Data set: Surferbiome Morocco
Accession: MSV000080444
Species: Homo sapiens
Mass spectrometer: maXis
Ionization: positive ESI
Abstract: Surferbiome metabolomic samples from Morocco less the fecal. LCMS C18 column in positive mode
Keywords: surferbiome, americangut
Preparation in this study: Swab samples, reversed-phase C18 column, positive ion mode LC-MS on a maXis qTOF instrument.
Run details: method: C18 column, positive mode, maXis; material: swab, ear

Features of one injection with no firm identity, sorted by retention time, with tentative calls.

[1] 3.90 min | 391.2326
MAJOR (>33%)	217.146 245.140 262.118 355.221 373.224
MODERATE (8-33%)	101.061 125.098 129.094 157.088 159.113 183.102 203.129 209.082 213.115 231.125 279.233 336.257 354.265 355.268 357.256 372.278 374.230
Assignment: Best ion formula, uncertain: C19H35O8+.
Peak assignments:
101.061 = C5H9O2+
125.098 = C8H13O+
129.094 = C7H13O2+
157.088 = C8H13O3+
183.102 = C10H15O3+
203.129 = C10H19O4+
209.082 = C11H13O4+
213.115 = C11H17O4+
217.146 = C11H21O4+
231.125 = C11H19O5+
245.140 = C12H21O5+
279.233 = C18H31O2+
373.224 = C19H33O7+

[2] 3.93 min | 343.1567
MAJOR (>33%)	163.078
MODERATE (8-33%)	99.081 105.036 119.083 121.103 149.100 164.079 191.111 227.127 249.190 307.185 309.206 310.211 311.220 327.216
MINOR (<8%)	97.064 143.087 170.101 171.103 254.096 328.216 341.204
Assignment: [M+H]+ of C20H22O5; probably Di(propylene glycol) dibenzoate, CC(COCC(C)OC(=O)c1ccccc1)OC(=O)c1ccccc1 or a near isomer. (p = 0.74).
Peak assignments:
99.081 = C6H11O+
105.036 = C7H5O+
121.103 = C9H13+
143.087 = C11H11+
163.078 = C10H11O2+
171.103 = C9H15O3+
Possible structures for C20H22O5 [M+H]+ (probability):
0.43 Di(propylene glycol) dibenzoate, CC(COCC(C)OC(=O)c1ccccc1)OC(=O)c1ccccc1
0.06 2-(2-benzoyloxypropoxy)propyl benzoate, CC(COC(=O)c1ccccc1)OCC(C)OC(=O)c1ccccc1
0.51 something else

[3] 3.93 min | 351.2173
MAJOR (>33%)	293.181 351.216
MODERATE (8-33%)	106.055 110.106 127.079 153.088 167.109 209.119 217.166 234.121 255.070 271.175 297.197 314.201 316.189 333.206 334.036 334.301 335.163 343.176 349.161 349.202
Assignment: Best ion formula, uncertain: C20H31O5+. This scan alone may not settle the call. Some main peaks are unassigned, so the spectrum may be mixed.

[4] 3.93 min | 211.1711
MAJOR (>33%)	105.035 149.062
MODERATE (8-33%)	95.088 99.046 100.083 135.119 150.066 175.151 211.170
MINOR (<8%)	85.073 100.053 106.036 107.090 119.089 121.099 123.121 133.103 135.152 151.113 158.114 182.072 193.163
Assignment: Ion formula C13H23O2+; adduct and structure open. This scan alone may not settle the call. Some main peaks are unassigned, so the spectrum may be mixed.

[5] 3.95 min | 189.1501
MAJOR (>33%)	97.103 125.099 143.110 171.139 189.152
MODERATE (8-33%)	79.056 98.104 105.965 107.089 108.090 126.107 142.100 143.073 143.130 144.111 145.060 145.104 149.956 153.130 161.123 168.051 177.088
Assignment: C10H21O3+; most likely C10H20O3 as [M+H]+. No structure assigned. This scan alone may not settle the call. (p = 0.79).
Peak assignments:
79.056 = C6H7+
97.103 = C7H13+
125.099 = C8H13O+
143.110 = C8H15O2+
153.130 = C10H17O+
171.139 = C10H19O2+
189.152 = precursor
Possible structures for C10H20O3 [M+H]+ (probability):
0.07 r-ethyl-3-hydroxyoctanoate, CCCCCC(O)CC(=O)OCC
0.04 ethyl (2R,3S,4S)-3-hydroxy-2,4-dimethylhexanoate, CCOC(=O)C(C)C(O)C(C)CC
0.89 something else

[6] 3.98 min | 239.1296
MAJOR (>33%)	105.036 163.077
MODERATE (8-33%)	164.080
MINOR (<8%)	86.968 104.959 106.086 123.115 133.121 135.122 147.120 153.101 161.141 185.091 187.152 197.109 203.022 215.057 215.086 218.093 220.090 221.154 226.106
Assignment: C13H19O4+; most likely C13H18O4 as [M+H]+. No structure assigned. (p = 0.81).
Peak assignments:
163.077 = C10H11O2+

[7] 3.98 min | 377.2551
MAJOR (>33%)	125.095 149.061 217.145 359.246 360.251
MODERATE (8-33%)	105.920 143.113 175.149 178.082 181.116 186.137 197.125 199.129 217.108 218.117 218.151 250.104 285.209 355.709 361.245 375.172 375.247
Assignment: Ion formula C19H37O7+; adduct and structure open. This scan alone may not settle the call.

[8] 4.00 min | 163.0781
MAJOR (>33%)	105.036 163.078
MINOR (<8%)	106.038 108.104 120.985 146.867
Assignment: Ion formula C10H11O2+; adduct and structure open. This scan alone may not settle the call. (p = 0.96).
Peak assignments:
105.036 = C7H5O+
163.078 = precursor
Possible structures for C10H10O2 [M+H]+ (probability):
0.37 Benzoylacetone, CC(=O)CC(=O)c1ccccc1
0.16 Allyl benzoate, C=CCOC(=O)c1ccccc1
0.47 something else
